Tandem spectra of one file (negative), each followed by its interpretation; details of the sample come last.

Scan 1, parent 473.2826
205.1597;112 "C14H21O-"
457.2496;84
473.2832;10000 "C28H42O4P- (precursor)"
Interpretation: Likely formula C28H43O4P ([M-H]-, ion C28H42O4P-). A better scan would help confirm this. (p = 0.92).
Ranked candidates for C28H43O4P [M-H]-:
- 0.12 CC(C)(C)c1cc(-c2cc(C(C)(C)C)cc(C(C)(C)C)c2OP(O)O)c(O)c(C(C)(C)C)c1
- 0.10 bis(3,5-ditert-butyl-4-hydroxyphenyl)phosphinic acid, CC(C)(C)c1cc(P(=O)(O)c2cc(C(C)(C)C)c(O)c(C(C)(C)C)c2)cc(C(C)(C)C)c1O
- 0.03 bis(3,5-ditert-butylphenyl) hydrogen phosphate, CC(C)(C)c1cc(OP(=O)(O)Oc2cc(C(C)(C)C)cc(C(C)(C)C)c2)cc(C(C)(C)C)c1
- 0.03 CC(C)(C)c1cc(-c2cc(C(C)(C)C)c(OP(O)O)c(C(C)(C)C)c2)cc(C(C)(C)C)c1O (in silico)
- 0.72 none of these

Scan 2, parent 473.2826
205.1599;99 "C14H21O-"
457.2503;83 "C27H38O4P- (CH4 lost)"
473.2832;10000 "C28H42O4P- (precursor)"
Interpretation: Likely formula C28H43O4P ([M-H]-, ion C28H42O4P-). A better scan would help confirm this. (p = 0.92).
Ranked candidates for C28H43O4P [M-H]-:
- 0.12 CC(C)(C)c1cc(-c2cc(C(C)(C)C)cc(C(C)(C)C)c2OP(O)O)c(O)c(C(C)(C)C)c1
- 0.10 bis(3,5-ditert-butyl-4-hydroxyphenyl)phosphinic acid, CC(C)(C)c1cc(P(=O)(O)c2cc(C(C)(C)C)c(O)c(C(C)(C)C)c2)cc(C(C)(C)C)c1O
- 0.03 bis(3,5-ditert-butylphenyl) hydrogen phosphate, CC(C)(C)c1cc(OP(=O)(O)Oc2cc(C(C)(C)C)cc(C(C)(C)C)c2)cc(C(C)(C)C)c1
- 0.03 CC(C)(C)c1cc(-c2cc(C(C)(C)C)c(OP(O)O)c(C(C)(C)C)c2)cc(C(C)(C)C)c1O (in silico)
- 0.72 none of these

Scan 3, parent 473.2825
205.1599;111 "C14H21O-"
457.2500;66
473.2831;10000 "C28H42O4P- (precursor)"
Interpretation: Likely formula C28H43O4P ([M-H]-, ion C28H42O4P-). A better scan would help confirm this. (p = 0.92).
Ranked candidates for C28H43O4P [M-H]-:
- 0.12 CC(C)(C)c1cc(-c2cc(C(C)(C)C)cc(C(C)(C)C)c2OP(O)O)c(O)c(C(C)(C)C)c1
- 0.10 bis(3,5-ditert-butyl-4-hydroxyphenyl)phosphinic acid, CC(C)(C)c1cc(P(=O)(O)c2cc(C(C)(C)C)c(O)c(C(C)(C)C)c2)cc(C(C)(C)C)c1O
- 0.03 bis(3,5-ditert-butylphenyl) hydrogen phosphate, CC(C)(C)c1cc(OP(=O)(O)Oc2cc(C(C)(C)C)cc(C(C)(C)C)c2)cc(C(C)(C)C)c1
- 0.03 CC(C)(C)c1cc(-c2cc(C(C)(C)C)c(OP(O)O)c(C(C)(C)C)c2)cc(C(C)(C)C)c1O (in silico)
- 0.72 none of these

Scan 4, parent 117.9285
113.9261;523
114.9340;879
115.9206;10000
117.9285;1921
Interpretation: Reads as inorganic or metal-containing ion. (p = 0.80).

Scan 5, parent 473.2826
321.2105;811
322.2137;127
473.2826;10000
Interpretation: The ion is C28H42O4P-. A better scan would help confirm this.

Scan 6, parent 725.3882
115.9206;4163
116.9284;7358
299.2589;5903 "C18H35O3-"
327.2903;3208 "C20H39O3-"
351.1863;1396
355.1582;2169
355.3216;10000 "C22H43O3-"
356.3249;2321
433.2955;1656 "C26H41O5-"
671.4657;1549
Interpretation: A weak lead: PI 25:1;O, C34H63O14P, [M-H]-. A better scan would help confirm this. (p = 0.51).

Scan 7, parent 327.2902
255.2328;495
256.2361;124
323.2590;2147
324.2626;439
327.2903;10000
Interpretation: The ion is C20H39O3-.

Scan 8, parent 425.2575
59.0134;265
79.9572;1398
95.9523;319
96.9601;10000 "HO4S-"
122.9757;593 "C2H3O4S-"
425.2582;8745 "C20H41O7S- (precursor)"
Interpretation: [M-H]- of C20H42O7S; a weak lead is 2-[2-(2-tetradecoxyethoxy)ethoxy]ethyl hydrogen sulfate, CCCCCCCCCCCCCCOCCOCCOCCOS(=O)(=O)O or something close to it. (p = 0.51).
Ranked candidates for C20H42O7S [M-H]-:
- 0.51 2-[2-(2-tetradecoxyethoxy)ethoxy]ethyl hydrogen sulfate, CCCCCCCCCCCCCCOCCOCCOCCOS(=O)(=O)O
- 0.49 none of these
